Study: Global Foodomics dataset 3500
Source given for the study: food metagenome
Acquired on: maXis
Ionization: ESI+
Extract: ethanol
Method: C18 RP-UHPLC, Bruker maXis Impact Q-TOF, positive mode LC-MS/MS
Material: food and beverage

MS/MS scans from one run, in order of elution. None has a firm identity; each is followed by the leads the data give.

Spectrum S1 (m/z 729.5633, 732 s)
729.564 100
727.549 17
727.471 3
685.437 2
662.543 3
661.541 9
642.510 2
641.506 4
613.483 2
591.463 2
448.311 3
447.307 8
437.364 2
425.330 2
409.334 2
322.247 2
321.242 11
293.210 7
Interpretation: Best ion formula, uncertain: C43H78NaO7+. This scan alone may not settle the call.

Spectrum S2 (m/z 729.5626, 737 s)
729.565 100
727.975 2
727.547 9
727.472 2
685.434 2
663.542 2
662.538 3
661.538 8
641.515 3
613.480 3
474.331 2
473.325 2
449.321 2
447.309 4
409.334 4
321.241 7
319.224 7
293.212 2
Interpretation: Best ion formula, uncertain: C43H78NaO7+. This scan alone may not settle the call. (p = 0.85).
Assigned peaks: m/z 729.565 precursor | m/z 641.515 C41H69O5+ (C2H9NaO2 lost) | m/z 613.480 C37H66NaO5+ | m/z 474.331 C27H47NaO5+• | m/z 473.325 C27H46NaO5+ | m/z 449.321 C25H46NaO5+ | m/z 321.241 C20H33O3+ | m/z 319.224 C18H32NaO3+

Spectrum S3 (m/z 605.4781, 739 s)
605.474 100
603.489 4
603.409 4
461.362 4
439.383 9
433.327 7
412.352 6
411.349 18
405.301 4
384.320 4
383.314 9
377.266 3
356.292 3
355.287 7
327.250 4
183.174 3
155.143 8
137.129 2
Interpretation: Best ion formula, uncertain: C35H66NaO6+. This scan alone may not settle the call.

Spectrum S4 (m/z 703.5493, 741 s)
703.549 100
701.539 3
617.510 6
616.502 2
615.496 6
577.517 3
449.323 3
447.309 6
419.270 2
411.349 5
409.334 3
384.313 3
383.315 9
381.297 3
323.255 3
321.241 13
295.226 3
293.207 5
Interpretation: Formula: undetermined. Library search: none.

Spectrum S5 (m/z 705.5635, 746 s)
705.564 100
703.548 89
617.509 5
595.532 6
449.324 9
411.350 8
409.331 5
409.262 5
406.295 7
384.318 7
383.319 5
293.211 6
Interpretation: Best ion formula, uncertain: C41H78NaO7+.

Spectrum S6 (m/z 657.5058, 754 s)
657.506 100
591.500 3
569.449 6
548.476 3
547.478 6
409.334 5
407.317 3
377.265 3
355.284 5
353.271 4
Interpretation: Composition C39H70NaO6+; not identified further. This ion alone may not settle the call.

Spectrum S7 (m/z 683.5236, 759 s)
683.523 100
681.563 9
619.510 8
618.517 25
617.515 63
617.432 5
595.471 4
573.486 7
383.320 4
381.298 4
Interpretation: Best ion formula, uncertain: C41H72NaO6+.
Assigned peaks: m/z 683.523 precursor | m/z 617.515 C39H69O5+ (C2H3NaO lost)

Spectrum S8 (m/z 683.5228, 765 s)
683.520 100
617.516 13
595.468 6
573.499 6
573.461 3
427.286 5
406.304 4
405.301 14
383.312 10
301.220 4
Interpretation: Best ion formula, uncertain: C41H72NaO6+.
Assigned peaks: m/z 683.520 precursor | m/z 617.516 C39H69O5+ (C2H3NaO lost) | m/z 573.499 C39H66NaO+ | m/z 405.301 C25H41O4+ | m/z 383.312 C21H44NaO4+

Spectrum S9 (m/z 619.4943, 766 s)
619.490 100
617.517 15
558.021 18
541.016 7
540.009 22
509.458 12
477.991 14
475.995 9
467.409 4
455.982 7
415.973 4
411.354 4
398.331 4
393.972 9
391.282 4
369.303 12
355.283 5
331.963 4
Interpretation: Composition C36H68NaO6+; not identified further.

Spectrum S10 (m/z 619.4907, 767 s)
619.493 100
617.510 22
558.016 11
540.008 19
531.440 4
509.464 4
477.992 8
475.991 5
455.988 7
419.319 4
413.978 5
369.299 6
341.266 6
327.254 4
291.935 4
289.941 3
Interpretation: Composition C36H68NaO6+; not identified further. This scan alone may not settle the call.

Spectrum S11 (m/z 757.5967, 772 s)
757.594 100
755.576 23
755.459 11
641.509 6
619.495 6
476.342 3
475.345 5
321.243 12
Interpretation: Composition C45H82NaO7+; not identified further.

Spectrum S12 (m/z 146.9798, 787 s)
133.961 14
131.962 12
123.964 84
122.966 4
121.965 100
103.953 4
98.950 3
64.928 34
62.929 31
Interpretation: Likely inorganic or metal-containing ion. (p = 0.80)

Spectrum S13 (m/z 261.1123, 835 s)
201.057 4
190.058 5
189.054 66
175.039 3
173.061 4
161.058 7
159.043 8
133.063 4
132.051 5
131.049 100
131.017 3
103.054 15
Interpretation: Tentatively Isomeranzin, COc1ccc2ccc(=O)oc2c1CC(=O)C(C)C or a related isomer (C15H16O4, [M+H]+). Class: Coumarins and derivatives. (p = 0.56).
Ranked candidates: Meranzin, COc1ccc2ccc(=O)oc2c1CC(O)C(C)(C)O as [M+H-H2O]+: 0.13 | Isomeranzin, COc1ccc2ccc(=O)oc2c1CC(=O)C(C)C as [M+H]+: 0.09 | Meranzin, COc1ccc2ccc(=O)oc2c1CC1OC1(C)C as [M+H]+: 0.08 | not listed: 0.70
Assigned peaks: m/z 189.054 C11H9O3+ (C4H8O lost) | m/z 159.043 C10H7O2+ | m/z 131.049 C9H7O+ | m/z 103.054 C8H7+
